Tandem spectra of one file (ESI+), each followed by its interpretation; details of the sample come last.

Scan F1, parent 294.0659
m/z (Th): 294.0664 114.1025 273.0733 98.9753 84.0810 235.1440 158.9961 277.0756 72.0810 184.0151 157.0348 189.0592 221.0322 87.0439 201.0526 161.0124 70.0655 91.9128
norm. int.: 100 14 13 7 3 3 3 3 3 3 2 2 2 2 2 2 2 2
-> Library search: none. No confident formula. Low-mass fragments fit 87.0439 C4H7O2+, 84.0810 C5H10N+, 72.0810 C4H10N+, 70.0655 C4H8N+. Commonly read as 84.0810 (lysine or pipecolate immonium), though other structures fit. RT = 0.3 min

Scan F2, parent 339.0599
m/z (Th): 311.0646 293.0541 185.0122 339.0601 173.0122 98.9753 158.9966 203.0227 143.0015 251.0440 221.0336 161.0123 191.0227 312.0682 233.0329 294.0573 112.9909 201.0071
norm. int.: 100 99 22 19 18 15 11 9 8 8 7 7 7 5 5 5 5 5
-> Reads as metal adduct ion. (p = 0.72). RT = 0.3 min

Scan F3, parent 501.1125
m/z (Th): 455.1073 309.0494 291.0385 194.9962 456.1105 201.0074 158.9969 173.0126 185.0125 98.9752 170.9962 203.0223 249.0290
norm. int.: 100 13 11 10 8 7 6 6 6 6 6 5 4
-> Reads as metal adduct ion. (p = 0.56). RT = 0.3 min

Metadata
Species: Rattus norvegicus
Acquired on: Q Exactive
Preparation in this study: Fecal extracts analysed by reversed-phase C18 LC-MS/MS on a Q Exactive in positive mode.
Sample metadata: material: feces; treatment: prebiotic diet; setting: chronic disruption of rhythms
Study: ONR Primary - Rat - fecal
